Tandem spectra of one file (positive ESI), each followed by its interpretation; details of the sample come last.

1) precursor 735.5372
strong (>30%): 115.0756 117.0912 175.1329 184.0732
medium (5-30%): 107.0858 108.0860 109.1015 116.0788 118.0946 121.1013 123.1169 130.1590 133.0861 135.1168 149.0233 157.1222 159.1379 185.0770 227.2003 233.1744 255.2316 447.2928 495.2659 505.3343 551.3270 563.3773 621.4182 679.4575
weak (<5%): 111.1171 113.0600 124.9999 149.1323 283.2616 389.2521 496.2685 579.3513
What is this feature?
Low-mass fragments fit 135.1168 C10H15+, 133.0861 C6H13O3+, 130.1590 C8H20N+, 123.1169 C9H15+, 121.1013 C9H13+, 117.0912 C6H13O2+, 115.0756 C6H11O2+, 109.1015 C8H13+, 107.0858 C8H11+. It comes off at 3682 s.

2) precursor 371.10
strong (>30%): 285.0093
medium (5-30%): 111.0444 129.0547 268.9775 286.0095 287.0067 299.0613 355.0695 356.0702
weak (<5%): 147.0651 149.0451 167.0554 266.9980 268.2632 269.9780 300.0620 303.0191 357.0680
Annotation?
Likely siloxane background ion. (p = 0.95). It comes off at 3682 s.

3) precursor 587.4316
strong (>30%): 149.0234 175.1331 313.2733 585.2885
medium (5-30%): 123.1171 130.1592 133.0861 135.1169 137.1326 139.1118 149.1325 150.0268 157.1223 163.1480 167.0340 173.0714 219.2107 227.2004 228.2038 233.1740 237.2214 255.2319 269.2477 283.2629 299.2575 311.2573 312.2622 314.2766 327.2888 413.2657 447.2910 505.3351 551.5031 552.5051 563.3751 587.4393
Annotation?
Low-mass fragments fit 149.1325 C11H17+, 137.1326 C10H17+, 135.1169 C10H15+, 133.0861 C6H13O3+, 130.1592 C8H20N+, 123.1171 C9H15+. It comes off at 3688 s.

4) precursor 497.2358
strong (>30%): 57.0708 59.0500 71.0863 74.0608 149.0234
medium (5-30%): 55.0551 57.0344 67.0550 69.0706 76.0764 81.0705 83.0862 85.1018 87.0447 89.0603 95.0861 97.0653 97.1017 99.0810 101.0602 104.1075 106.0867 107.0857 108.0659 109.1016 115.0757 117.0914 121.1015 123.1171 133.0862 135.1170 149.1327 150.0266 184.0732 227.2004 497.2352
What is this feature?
Low-mass fragments fit 149.1327 C11H17+, 135.1170 C10H15+, 133.0862 C6H13O3+, 123.1171 C9H15+, 121.1015 C9H13+, 117.0914 C6H13O2+, 115.0757 C6H11O2+, 109.1016 C8H13+, 108.0659 C3H10NO3+, 107.0857 C8H11+, 106.0867 C4H12NO2+, 104.1075 C5H14NO+, 101.0602 C5H9O2+, 99.0810 C6H11O+, 97.1017 C7H13+, 97.0653 C6H9O+, 95.0861 C7H11+, 89.0603 C4H9O2+, 87.0447 C4H7O2+, 85.1018 C6H13+, 83.0862 C6H11+, 81.0705 C6H9+, 76.0764 C3H10NO+, 74.0608 C3H8NO+, 71.0863 C5H11+, 69.0706 C5H9+, 67.0550 C5H7+, 59.0500 C3H7O+. It comes off at 3689 s.

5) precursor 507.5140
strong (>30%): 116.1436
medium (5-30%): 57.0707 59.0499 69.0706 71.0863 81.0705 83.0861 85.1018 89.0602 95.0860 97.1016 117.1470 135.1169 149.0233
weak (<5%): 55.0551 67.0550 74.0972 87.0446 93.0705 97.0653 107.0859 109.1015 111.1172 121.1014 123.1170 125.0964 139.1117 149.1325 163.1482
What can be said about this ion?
Low-mass fragments fit 135.1169 C10H15+, 116.1436 C7H18N+, 97.1016 C7H13+, 95.0860 C7H11+, 89.0602 C4H9O2+, 85.1018 C6H13+, 83.0861 C6H11+, 81.0705 C6H9+, 71.0863 C5H11+, 69.0706 C5H9+, 59.0499 C3H7O+, 57.0707 C4H9+. It comes off at 3690 s.

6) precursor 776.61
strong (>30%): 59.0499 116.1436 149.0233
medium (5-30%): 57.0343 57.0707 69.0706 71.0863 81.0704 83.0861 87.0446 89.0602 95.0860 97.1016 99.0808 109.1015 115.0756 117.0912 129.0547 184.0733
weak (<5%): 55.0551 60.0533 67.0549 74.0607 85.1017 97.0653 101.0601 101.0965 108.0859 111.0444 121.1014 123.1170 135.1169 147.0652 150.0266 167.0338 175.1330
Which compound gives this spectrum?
Low-mass fragments fit 117.0912 C6H13O2+, 116.1436 C7H18N+, 115.0756 C6H11O2+, 109.1015 C8H13+, 99.0808 C6H11O+, 97.1016 C7H13+, 95.0860 C7H11+, 89.0602 C4H9O2+, 87.0446 C4H7O2+, 83.0861 C6H11+, 81.0704 C6H9+, 71.0863 C5H11+, 69.0706 C5H9+, 59.0499 C3H7O+, 57.0707 C4H9+, 57.0343 C3H5O+. It comes off at 3691 s.

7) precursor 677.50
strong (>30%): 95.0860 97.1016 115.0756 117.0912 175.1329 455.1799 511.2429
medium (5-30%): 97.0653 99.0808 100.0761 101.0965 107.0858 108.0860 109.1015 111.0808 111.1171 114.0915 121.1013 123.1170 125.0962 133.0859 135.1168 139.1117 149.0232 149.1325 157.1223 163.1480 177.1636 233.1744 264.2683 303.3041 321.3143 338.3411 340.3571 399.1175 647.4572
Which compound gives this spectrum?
Low-mass fragments fit 149.1325 C11H17+, 135.1168 C10H15+, 125.0962 C8H13O+, 123.1170 C9H15+, 121.1013 C9H13+, 117.0912 C6H13O2+, 115.0756 C6H11O2+, 114.0915 C6H12NO+, 111.1171 C8H15+, 111.0808 C7H11O+, 109.1015 C8H13+, 107.0858 C8H11+, 101.0965 C6H13O+, 100.0761 C5H10NO+, 99.0808 C6H11O+, 97.1016 C7H13+, 97.0653 C6H9O+, 95.0860 C7H11+. It comes off at 3692 s.

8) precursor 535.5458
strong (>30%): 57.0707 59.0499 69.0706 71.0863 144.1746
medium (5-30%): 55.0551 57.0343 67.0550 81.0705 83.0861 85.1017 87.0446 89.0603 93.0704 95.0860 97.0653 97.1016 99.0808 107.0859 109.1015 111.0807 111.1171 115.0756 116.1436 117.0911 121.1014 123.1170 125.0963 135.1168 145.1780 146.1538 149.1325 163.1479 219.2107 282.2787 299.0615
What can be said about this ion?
Low-mass fragments fit 149.1325 C11H17+, 144.1746 C9H22N+, 135.1168 C10H15+, 125.0963 C8H13O+, 123.1170 C9H15+, 121.1014 C9H13+, 117.0911 C6H13O2+, 116.1436 C7H18N+, 115.0756 C6H11O2+, 111.1171 C8H15+, 111.0807 C7H11O+, 109.1015 C8H13+, 107.0859 C8H11+, 99.0808 C6H11O+, 97.1016 C7H13+, 97.0653 C6H9O+, 95.0860 C7H11+, 93.0704 C7H9+, 89.0603 C4H9O2+, 87.0446 C4H7O2+, 85.1017 C6H13+, 83.0861 C6H11+, 81.0705 C6H9+, 71.0863 C5H11+, 69.0706 C5H9+, 67.0550 C5H7+, 59.0499 C3H7O+, 57.0707 C4H9+, 57.0343 C3H5O+, 55.0551 C4H7+. It comes off at 3692 s.

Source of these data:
Sample origin: Theonella swinhoei
Instrument: Q Exactive
Preparation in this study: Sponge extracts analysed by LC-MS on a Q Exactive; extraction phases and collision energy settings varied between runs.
Dataset: Theonella swinhoei (white chemotype)
Repository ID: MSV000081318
